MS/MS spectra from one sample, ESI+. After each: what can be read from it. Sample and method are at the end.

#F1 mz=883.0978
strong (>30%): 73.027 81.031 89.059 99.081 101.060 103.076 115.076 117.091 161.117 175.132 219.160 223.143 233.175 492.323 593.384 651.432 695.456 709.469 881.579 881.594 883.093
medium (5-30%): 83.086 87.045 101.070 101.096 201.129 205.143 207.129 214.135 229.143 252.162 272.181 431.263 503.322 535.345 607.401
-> By mass alone: 103.076 C5H11O2+, 101.070 C4H9N2O+, 99.081 C6H11O+, 89.059 C4H9O2+, 87.045 C4H7O2+, 83.086 C6H11+, 73.027 C3H5O2+. Often a marker: 89.059 (polyethylene glycol unit); isomers are possible. Formula: undetermined. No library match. Observed at 52.0 min.

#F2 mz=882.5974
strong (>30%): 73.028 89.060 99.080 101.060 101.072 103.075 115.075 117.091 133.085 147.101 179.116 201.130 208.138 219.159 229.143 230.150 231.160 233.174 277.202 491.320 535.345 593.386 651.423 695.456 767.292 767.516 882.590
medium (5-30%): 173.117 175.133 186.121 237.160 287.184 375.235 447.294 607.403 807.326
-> By mass alone: 101.072 C4H9N2O+, 89.060 C4H9O2+, 73.028 C3H5O2+. Often a marker: 89.060 (polyethylene glycol unit); isomers are possible. Formula: undetermined. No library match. Observed at 52.0 min.

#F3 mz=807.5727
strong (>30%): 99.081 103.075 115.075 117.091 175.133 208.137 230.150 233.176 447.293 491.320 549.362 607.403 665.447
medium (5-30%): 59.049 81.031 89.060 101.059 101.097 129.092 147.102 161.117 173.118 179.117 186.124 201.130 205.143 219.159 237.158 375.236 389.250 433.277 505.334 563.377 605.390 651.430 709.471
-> By mass alone: 129.092 C7H13O2+, 101.097 C6H13O+, 89.060 C4H9O2+, 59.049 C3H7O+. Often a marker: 89.060 (polyethylene glycol unit); isomers are possible. Formula: undetermined. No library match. Observed at 52.0 min.

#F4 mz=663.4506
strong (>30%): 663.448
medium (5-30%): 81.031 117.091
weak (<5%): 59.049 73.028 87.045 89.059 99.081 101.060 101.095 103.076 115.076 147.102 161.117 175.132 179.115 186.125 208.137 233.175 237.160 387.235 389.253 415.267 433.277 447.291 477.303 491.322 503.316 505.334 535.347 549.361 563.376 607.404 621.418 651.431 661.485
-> By mass alone: 147.102 C7H15O3+, 89.059 C4H9O2+, 87.045 C4H7O2+, 73.028 C3H5O2+, 59.049 C3H7O+. Often a marker: 89.059 (polyethylene glycol unit); isomers are possible. Formula: undetermined. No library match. Observed at 52.1 min.

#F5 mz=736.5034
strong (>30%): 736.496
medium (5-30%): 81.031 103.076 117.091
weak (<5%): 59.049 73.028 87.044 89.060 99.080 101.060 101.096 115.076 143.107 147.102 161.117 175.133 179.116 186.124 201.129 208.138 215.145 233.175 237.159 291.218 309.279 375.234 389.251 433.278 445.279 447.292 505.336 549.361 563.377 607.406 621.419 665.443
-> By mass alone: 147.102 C7H15O3+, 89.060 C4H9O2+, 87.044 C4H7O2+, 73.028 C3H5O2+, 59.049 C3H7O+. Often a marker: 89.060 (polyethylene glycol unit); isomers are possible. Formula: undetermined. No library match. Observed at 52.1 min.

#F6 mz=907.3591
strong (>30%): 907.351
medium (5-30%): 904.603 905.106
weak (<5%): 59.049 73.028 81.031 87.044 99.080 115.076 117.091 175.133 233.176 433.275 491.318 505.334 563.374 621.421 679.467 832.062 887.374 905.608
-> By mass alone: 87.044 C4H7O2+, 73.028 C3H5O2+, 59.049 C3H7O+. Formula: undetermined. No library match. Observed at 52.1 min.

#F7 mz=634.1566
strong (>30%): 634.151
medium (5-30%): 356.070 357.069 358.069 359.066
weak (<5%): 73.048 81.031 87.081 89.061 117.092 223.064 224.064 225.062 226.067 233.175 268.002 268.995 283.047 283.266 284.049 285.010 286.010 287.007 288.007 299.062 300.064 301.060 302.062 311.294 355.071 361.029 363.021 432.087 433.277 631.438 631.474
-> By mass alone: 117.092 C6H13O2+, 89.061 C4H9O2+. Formula: undetermined. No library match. Observed at 52.2 min.

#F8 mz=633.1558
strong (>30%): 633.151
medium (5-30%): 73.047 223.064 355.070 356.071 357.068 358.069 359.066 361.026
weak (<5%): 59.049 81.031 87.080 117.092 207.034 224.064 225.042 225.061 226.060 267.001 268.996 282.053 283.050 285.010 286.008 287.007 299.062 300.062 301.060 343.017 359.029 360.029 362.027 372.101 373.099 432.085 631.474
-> By mass alone: 117.092 C6H13O2+, 59.049 C3H7O+. Formula: undetermined. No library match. Observed at 52.2 min.

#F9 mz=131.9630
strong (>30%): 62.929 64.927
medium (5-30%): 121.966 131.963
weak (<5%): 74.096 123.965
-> Likely inorganic or metal-containing ion. (p = 0.80). Observed at 52.3 min.

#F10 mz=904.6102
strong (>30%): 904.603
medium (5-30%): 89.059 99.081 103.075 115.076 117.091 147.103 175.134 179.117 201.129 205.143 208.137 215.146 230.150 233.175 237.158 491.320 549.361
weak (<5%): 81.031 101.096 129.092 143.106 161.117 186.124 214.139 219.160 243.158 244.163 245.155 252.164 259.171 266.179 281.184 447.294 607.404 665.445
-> By mass alone: 129.092 C7H13O2+, 89.059 C4H9O2+. Often a marker: 89.059 (polyethylene glycol unit); isomers are possible. Formula: undetermined. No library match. Observed at 52.3 min.

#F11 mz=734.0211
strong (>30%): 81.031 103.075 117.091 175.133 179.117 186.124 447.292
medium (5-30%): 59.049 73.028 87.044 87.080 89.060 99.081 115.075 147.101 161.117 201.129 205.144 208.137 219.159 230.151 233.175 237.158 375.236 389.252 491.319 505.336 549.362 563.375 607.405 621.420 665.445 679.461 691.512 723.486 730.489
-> By mass alone: 89.060 C4H9O2+, 87.044 C4H7O2+, 73.028 C3H5O2+, 59.049 C3H7O+. Often a marker: 89.060 (polyethylene glycol unit); isomers are possible. Formula: undetermined. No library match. Observed at 52.3 min.

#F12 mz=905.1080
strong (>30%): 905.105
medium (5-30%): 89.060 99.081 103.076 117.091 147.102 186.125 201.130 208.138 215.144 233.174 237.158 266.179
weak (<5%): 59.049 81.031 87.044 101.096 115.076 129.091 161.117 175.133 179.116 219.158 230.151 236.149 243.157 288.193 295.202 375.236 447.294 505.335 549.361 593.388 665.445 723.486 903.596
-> By mass alone: 147.102 C7H15O3+, 115.076 C6H11O2+, 89.060 C4H9O2+, 87.044 C4H7O2+, 59.049 C3H7O+. Often a marker: 89.060 (polyethylene glycol unit); isomers are possible. Formula: undetermined. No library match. Observed at 52.3 min.

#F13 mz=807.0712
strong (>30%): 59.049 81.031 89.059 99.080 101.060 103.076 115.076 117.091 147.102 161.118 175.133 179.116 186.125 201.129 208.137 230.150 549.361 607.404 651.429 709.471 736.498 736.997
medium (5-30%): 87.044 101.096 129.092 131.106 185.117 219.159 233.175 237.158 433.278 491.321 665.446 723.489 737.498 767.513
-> Best ion formula, uncertain: C34H24NaO22+. Observed at 52.4 min.

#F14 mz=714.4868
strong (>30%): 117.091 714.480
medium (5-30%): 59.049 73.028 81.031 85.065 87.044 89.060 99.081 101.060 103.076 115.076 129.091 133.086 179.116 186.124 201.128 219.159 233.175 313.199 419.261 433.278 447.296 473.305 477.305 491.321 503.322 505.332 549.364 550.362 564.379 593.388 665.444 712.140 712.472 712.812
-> By mass alone: 115.076 C6H11O2+, 103.076 C5H11O2+, 89.060 C4H9O2+, 87.044 C4H7O2+, 73.028 C3H5O2+, 59.049 C3H7O+. Often a marker: 89.060 (polyethylene glycol unit); isomers are possible. Formula: undetermined. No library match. Observed at 52.4 min.

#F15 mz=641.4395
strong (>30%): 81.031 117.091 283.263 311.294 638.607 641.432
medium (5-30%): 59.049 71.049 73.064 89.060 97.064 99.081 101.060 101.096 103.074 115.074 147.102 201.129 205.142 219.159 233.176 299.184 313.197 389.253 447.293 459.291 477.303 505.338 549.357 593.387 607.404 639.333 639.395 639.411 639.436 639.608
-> By mass alone: 89.060 C4H9O2+, 59.049 C3H7O+. Often a marker: 89.060 (polyethylene glycol unit); isomers are possible. Formula: undetermined. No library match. Observed at 52.5 min.

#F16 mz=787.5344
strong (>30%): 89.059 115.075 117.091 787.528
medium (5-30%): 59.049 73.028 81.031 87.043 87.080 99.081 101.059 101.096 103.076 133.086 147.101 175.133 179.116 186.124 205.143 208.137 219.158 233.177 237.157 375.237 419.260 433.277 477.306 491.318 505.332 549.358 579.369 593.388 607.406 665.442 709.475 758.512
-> By mass alone: 103.076 C5H11O2+, 89.059 C4H9O2+, 87.043 C4H7O2+, 73.028 C3H5O2+, 59.049 C3H7O+. Often a marker: 89.059 (polyethylene glycol unit); isomers are possible. Formula: undetermined. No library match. Observed at 52.5 min.

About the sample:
Sample origin: Nocardia
MS platform: maXis
Preparation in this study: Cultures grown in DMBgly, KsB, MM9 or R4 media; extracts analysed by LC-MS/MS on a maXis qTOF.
Medium: MM9
Strain: IFM0406
Project: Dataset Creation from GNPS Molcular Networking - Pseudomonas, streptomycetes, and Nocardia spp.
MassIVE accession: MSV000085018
